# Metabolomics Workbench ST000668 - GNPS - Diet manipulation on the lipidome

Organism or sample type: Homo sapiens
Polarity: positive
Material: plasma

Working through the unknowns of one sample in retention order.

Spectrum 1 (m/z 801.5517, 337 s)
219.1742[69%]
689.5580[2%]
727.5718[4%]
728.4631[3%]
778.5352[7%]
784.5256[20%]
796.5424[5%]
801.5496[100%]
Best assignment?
[M+NH4]+ of C48H69N3O6; best candidate, uncertain: Irganox 3114, CC(C)(C)c1cc(Cn2c(=O)n(Cc3cc(C(C)(C)C)c(O)c(C(C)(C)C)c3)c(=O)n(Cc3cc(C(C)(C)C)c(O)c(C(C)(C)C)c3)c2=O)cc(C(C)(C)C)c1O. Likely class: Benzene and substituted derivatives.
Possible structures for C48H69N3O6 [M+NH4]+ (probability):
  Irganox 3114, CC(C)(C)c1cc(Cn2c(=O)n(Cc3cc(C(C)(C)C)c(O)c(C(C)(C)C)c3)c(=O)n(Cc3cc(C(C)(C)C)c(O)c(C(C)(C)C)c3)c2=O)cc(C(C)(C)C)c1O 0.64
  other 0.36
Peak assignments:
  m/z 801.5496 C48H73N4O6+ (precursor)
  m/z 784.5256 C48H70N3O6+ loss of NH3
  m/z 219.1742 C15H23O+

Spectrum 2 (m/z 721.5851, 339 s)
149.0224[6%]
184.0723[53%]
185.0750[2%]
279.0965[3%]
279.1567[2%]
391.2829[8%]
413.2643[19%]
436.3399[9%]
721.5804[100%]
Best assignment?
Likely formula C39H81N2O7P ([M+H]+, ion C39H82N2O7P+).
Peak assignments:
  m/z 721.5804 C39H82N2O7P+ (precursor)
  m/z 413.2643 C19H42O7P+
  m/z 391.2829 C24H39O4+
  m/z 184.0723 C5H15NO4P+
  m/z 149.0224 C8H5O3+

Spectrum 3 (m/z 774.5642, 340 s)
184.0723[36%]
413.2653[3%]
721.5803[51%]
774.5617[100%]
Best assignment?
Tentative composition C42H81NO9P+. A better scan would help confirm this.

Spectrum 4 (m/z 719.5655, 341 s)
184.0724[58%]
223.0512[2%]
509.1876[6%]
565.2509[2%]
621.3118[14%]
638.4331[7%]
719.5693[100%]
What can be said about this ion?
Likely formula C39H79N2O7P ([M+H]+, ion C39H80N2O7P+). A better scan would help confirm this.
Peak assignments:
  m/z 719.5693 C39H80N2O7P+ (precursor)
  m/z 184.0724 C5H15NO4P+

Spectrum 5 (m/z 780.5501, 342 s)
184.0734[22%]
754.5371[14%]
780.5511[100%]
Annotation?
Likely formula C44H78NO8P ([M+H]+, ion C44H79NO8P+). Likely class: Glycerophospholipids.
Peak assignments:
  m/z 780.5511 C44H79NO8P+ (precursor)
  m/z 754.5371 C42H77NO8P+ loss of C2H2
  m/z 184.0734 C5H15NO4P+

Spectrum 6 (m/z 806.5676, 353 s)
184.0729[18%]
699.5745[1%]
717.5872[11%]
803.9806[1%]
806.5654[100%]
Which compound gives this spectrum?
Likely formula C46H80NO8P ([M+H]+, ion C46H81NO8P+). Likely class: Glycerophospholipids.
Peak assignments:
  m/z 806.5654 C46H81NO8P+ (precursor)
  m/z 184.0729 C5H15NO4P+

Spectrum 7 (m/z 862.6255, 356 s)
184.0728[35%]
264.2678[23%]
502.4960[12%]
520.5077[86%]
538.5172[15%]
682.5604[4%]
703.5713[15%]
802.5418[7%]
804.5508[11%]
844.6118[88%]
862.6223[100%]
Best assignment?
Mass differences fit H2O to 844.6118, C12H20O10 to 538.5172.

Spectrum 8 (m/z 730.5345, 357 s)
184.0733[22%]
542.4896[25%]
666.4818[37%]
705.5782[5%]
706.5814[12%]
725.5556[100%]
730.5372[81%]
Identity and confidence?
Tentative composition C40H77NO8P+.
